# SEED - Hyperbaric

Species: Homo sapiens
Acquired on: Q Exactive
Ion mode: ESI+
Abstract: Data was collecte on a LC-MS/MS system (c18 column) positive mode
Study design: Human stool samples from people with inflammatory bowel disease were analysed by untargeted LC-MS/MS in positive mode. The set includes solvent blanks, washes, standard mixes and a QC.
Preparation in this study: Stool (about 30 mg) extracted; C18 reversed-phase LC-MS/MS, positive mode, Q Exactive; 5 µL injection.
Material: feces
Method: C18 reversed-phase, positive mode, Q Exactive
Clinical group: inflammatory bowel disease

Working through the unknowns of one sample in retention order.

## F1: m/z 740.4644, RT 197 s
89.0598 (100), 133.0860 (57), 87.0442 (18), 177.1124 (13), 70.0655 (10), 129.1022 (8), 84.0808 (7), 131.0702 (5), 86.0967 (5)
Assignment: Likely HO-PEG16-OH, OCCOCCOCCOCCOCCOCCOCCOCCOCCOCCOCCOCCOCCOCCOCCOCCO (C32H66O17, [M+NH4]+). Likely class: Organooxygen compounds. Estimated probability 0.82.
Annotated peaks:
  87.0442: C4H7O2+
  89.0598: C4H9O2+ (piece *CCOCCO)
  131.0702: C6H11O3+
  133.0860: C6H13O3+ (piece *CCOCCOCCO)
  177.1124: C8H17O4+ (piece *CCOCCOCCOCCO)
Candidates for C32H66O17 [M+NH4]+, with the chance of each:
  HO-PEG16-OH, OCCOCCOCCOCCOCCOCCOCCOCCOCCOCCOCCOCCOCCOCCOCCOCCO: 82%
  something else: 18%

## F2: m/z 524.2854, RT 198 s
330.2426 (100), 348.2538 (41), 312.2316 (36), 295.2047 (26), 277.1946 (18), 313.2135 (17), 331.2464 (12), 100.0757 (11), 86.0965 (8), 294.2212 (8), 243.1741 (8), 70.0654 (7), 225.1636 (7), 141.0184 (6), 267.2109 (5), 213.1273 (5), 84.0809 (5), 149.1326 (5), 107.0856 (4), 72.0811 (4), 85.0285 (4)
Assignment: Best ion formula, uncertain: C27H42NO9+. Estimated probability 0.70.
Annotated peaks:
  70.0654: C4H8N+
  72.0811: C4H10N+
  84.0809: C5H10N+
  85.0285: C4H5O2+
  86.0965: C5H12N+
  100.0757: C5H10NO+
  107.0856: C8H11+
  141.0184: C6H5O4+
  149.1326: C11H17+
  213.1273: C15H17O+
  225.1636: C17H21+
  243.1741: C17H23O+
  267.2109: C20H27+
  277.1946: C21H25+
  294.2212: C21H28N+
  295.2047: C21H27O+
  312.2316: C21H30NO+
  330.2426: C21H32NO2+
  348.2538: C21H34NO3+

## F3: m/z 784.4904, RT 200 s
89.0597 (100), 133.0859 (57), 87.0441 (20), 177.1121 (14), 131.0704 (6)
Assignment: Likely HO-PEG17-OH, OCCOCCOCCOCCOCCOCCOCCOCCOCCOCCOCCOCCOCCOCCOCCOCCOCCO (C34H70O18, [M+NH4]+). Likely class: Organooxygen compounds. Estimated probability 0.87.
Annotated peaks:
  87.0441: C4H7O2+
  89.0597: C4H9O2+ (piece *CCOCCO)
  131.0704: C6H11O3+
  133.0859: C6H13O3+ (piece *CCOCCOCCO)
  177.1121: C8H17O4+ (piece *CCOCCOCCOCCO)
Candidates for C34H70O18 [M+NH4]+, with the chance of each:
  HO-PEG17-OH, OCCOCCOCCOCCOCCOCCOCCOCCOCCOCCOCCOCCOCCOCCOCCOCCOCCO: 87%
  something else: 13%

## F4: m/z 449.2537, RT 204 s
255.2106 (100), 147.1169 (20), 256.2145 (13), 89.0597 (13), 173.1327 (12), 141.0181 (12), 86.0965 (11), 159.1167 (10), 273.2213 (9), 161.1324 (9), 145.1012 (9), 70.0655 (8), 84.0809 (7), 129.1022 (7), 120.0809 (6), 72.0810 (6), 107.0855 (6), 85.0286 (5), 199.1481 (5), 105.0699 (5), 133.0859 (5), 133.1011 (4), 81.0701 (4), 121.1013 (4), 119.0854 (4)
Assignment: Fragments with one fitting formula: 173.1327 C13H17+, 161.1324 C12H17+, 159.1167 C12H15+, 147.1169 C11H15+, 145.1012 C11H13+, 129.1022 C6H13N2O+, 120.0809 C8H10N+, 107.0855 C8H11+, 89.0597 C4H9O2+, 86.0965 C5H12N+, 85.0286 C4H5O2+, 84.0809 C5H10N+, 72.0810 C4H10N+, 70.0655 C4H8N+.

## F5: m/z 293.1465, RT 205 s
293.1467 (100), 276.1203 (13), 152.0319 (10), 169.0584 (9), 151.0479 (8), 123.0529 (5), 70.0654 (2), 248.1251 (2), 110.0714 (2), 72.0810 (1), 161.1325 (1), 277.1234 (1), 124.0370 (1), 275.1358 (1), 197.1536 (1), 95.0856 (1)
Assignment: A weak lead: FA 8:1 amide of glutamine, C13H22N2O4, [M+Na]+. Estimated probability 0.57.
Annotated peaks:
  70.0654: C4H8N+
  72.0810: C4H10N+
  95.0856: C7H11+
  123.0529: C4H8N2NaO+
  124.0370: C4H7NNaO2+
  151.0479: C5H8N2NaO2+
  152.0319: C5H7NNaO3+
  161.1325: C12H17+
  169.0584: C5H10N2NaO3+
  197.1536: C12H21O2+ loss of CHN2NaO2
  248.1251: C12H19NNaO3+ loss of CH3NO
  275.1358: C13H20N2NaO3+ loss of H2O
  276.1203: C13H19NNaO4+ loss of NH3
  293.1467: C13H22N2NaO4+ precursor

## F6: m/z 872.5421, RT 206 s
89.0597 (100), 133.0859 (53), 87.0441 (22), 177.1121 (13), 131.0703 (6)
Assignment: Likely OCCOCCOCCOCCOCCOCCOCCOCCOCCOCCOCCOCCOCCOCCOCCOCCOCCOCCOCCO (C38H78O20, [M+NH4]+). Likely class: Organooxygen compounds. Estimated probability 0.73.
Annotated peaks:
  87.0441: C4H7O2+
  89.0597: C4H9O2+ (piece *CCOCCO)
  131.0703: C6H11O3+
  133.0859: C6H13O3+ (piece *CCOCCOCCO)
  177.1121: C8H17O4+ (piece *CCOCCOCCOCCO)
Candidates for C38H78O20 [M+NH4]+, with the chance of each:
  OCCOCCOCCOCCOCCOCCOCCOCCOCCOCCOCCOCCOCCOCCOCCOCCOCCOCCOCCO: 73%
  something else: 27%

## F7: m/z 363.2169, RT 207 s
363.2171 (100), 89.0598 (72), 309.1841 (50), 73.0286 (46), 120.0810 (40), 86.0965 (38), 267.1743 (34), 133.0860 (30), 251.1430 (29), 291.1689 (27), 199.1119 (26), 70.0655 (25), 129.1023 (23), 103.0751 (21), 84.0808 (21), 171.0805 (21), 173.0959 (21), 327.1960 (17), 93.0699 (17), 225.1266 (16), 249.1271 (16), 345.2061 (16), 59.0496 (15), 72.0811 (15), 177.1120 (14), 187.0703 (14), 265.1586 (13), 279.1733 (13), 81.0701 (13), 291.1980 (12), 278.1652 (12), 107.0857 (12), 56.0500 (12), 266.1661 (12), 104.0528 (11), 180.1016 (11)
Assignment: Mass differences fit H2O to 345.2061, 2 H2O to 327.1960. Fragments with one fitting formula: 133.0860 C6H13O3+, 129.1023 C6H13N2O+, 120.0810 C8H10N+, 107.0857 C8H11+, 93.0699 C7H9+, 89.0598 C4H9O2+, 86.0965 C5H12N+, 84.0808 C5H10N+, 81.0701 C6H9+, 73.0286 C3H5O2+, 72.0811 C4H10N+, 70.0655 C4H8N+, 59.0496 C3H7O+, 56.0500 C3H6N+. Commonly read as 133.0860 (polyethylene glycol unit), 120.0810 (phenylalanine immonium), 89.0598 (polyethylene glycol unit), though other structures fit.

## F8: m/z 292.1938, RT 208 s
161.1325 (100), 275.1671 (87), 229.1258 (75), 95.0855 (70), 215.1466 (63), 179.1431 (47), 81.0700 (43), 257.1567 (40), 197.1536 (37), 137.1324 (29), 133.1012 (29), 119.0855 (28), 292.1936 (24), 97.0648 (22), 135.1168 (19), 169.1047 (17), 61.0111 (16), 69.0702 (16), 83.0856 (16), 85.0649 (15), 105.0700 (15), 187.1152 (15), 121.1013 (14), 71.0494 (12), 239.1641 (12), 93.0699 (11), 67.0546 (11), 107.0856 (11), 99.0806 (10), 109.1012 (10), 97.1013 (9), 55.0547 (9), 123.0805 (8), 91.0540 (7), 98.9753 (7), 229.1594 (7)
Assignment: Mass differences fit NH3 to 275.1671, H2O + NH3 to 257.1567. Ranked ion formulas (unconfirmed): C14H30NO3S+, score 0.86. Under C14H30NO3S+: assigned ions: 275.1671 C14H27O3S+, 257.1567 C14H25O2S+, 229.1258 C12H21O2S+, 215.1466 C12H23OS+, 197.1536 C12H21O2+, 187.1152 C10H19OS+, 179.1431 C12H19O+, 161.1325 C12H17+, 137.1324 C10H17+, 135.1168 C10H15+, 133.1012 C10H13+, 123.0805 C8H11O+, 121.1013 C9H13+, 119.0855 C9H11+, 109.1012 C8H13+, 107.0856 C8H11+, 105.0700 C8H9+, 99.0806 C6H11O+, 97.1013 C7H13+, 97.0648 C6H9O+, 95.0855 C7H11+, 93.0699 C7H9+, 91.0540 C7H7+, 85.0649 C5H9O+, 83.0856 C6H11+, 81.0700 C6H9+, 71.0494 C4H7O+, 69.0702 C5H9+, 67.0546 C5H7+, 61.0111 C2H5S+, 55.0547 C4H7+.

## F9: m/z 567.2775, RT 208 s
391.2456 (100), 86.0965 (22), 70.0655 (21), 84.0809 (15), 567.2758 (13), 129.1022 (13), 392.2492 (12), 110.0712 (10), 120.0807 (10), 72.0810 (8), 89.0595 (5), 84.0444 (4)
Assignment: Best ion formula, uncertain: C28H40N4NaO7+. Another ion of the same compound would help confirm this. Estimated probability 0.55.
Annotated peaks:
  70.0655: C4H8N+
  72.0810: C4H10N+
  84.0444: C4H6NO+
  84.0809: C5H10N+
  86.0965: C5H12N+
  110.0712: C5H8N3+
  120.0807: C8H10N+
  129.1022: C6H13N2O+
  567.2758: C28H40N4NaO7+ precursor

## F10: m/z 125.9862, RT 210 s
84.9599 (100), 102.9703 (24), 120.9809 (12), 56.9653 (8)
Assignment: Probably not a sample metabolite as such: calcium adduct ion, CaC3H4NO2+. Estimated probability 0.65.

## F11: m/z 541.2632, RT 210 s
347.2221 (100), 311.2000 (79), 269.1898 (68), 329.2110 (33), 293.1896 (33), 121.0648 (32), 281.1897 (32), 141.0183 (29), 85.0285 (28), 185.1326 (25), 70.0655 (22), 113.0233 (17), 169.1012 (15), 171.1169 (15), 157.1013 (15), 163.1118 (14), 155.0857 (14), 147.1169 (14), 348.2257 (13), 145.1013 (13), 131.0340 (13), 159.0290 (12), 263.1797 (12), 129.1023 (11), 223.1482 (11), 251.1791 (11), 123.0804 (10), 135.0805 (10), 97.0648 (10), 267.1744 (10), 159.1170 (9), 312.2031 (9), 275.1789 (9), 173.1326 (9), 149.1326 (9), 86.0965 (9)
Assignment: Fragments with one fitting formula: 173.1326 C13H17+, 171.1169 C13H15+, 169.1012 C13H13+, 163.1118 C11H15O+, 159.1170 C12H15+, 159.0290 C6H7O5+, 157.1013 C12H13+, 155.0857 C12H11+, 149.1326 C11H17+, 147.1169 C11H15+, 145.1013 C11H13+, 135.0805 C9H11O+, 129.1023 C6H13N2O+, 123.0804 C8H11O+, 121.0648 C8H9O+, 113.0233 C5H5O3+, 97.0648 C6H9O+, 86.0965 C5H12N+, 85.0285 C4H5O2+, 70.0655 C4H8N+. Commonly read as 70.0655 (proline immonium), though other structures fit.

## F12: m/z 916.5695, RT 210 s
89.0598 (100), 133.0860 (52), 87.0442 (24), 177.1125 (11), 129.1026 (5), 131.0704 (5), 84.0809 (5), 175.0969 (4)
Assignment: Likely OCCOCCOCCOCCOCCOCCOCCOCCOCCOCCOCCOCCOCCOCCOCCOCCOCCOCCOCCOCCO (C40H82O21, [M+NH4]+). Estimated probability 0.76.
Annotated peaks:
  87.0442: C4H7O2+
  89.0598: C4H9O2+ (piece *CCOCCO)
  131.0704: C6H11O3+
  133.0860: C6H13O3+ (piece *CCOCCOCCO)
  175.0969: C8H15O4+
  177.1125: C8H17O4+ (piece *CCOCCOCCOCCO)
Candidates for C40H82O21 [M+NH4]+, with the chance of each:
  OCCOCCOCCOCCOCCOCCOCCOCCOCCOCCOCCOCCOCCOCCOCCOCCOCCOCCOCCOCCO: 76%
  something else: 24%

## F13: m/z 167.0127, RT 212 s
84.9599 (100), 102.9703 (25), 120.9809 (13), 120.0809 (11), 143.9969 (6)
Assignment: Probably not a sample metabolite as such: calcium adduct ion, CaC5H7N2O2+. Estimated probability 0.86.

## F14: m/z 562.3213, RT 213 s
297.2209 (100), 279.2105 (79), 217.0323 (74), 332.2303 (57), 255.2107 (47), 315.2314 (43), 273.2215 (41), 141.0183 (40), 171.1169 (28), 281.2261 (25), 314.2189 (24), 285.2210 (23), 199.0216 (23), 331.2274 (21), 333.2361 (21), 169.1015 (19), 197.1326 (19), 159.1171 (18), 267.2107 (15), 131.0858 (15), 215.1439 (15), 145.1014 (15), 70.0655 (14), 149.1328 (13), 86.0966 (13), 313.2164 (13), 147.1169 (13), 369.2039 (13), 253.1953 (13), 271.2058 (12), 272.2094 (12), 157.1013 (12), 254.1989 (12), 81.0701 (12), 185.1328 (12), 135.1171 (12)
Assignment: Fragments with one fitting formula: 171.1169 C13H15+, 169.1015 C13H13+, 159.1171 C12H15+, 157.1013 C12H13+, 149.1328 C11H17+, 147.1169 C11H15+, 145.1014 C11H13+, 135.1171 C10H15+, 131.0858 C10H11+, 86.0966 C5H12N+, 81.0701 C6H9+, 70.0655 C4H8N+.

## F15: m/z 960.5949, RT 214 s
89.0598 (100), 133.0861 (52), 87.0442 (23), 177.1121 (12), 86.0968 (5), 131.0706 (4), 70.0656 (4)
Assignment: Likely OCCOCCOCCOCCOCCOCCOCCOCCOCCOCCOCCOCCOCCOCCOCCOCCOCCOCCOCCOCCOCCO (C42H86O22, [M+NH4]+). Likely class: Organooxygen compounds. Estimated probability 0.77.
Annotated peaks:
  87.0442: C4H7O2+
  89.0598: C4H9O2+ (piece *CCOCCO)
  131.0706: C6H11O3+
  133.0861: C6H13O3+ (piece *CCOCCOCCO)
  177.1121: C8H17O4+ (piece *CCOCCOCCOCCO)
Candidates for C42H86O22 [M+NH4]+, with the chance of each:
  OCCOCCOCCOCCOCCOCCOCCOCCOCCOCCOCCOCCOCCOCCOCCOCCOCCOCCOCCOCCOCCO: 77%
  something else: 23%
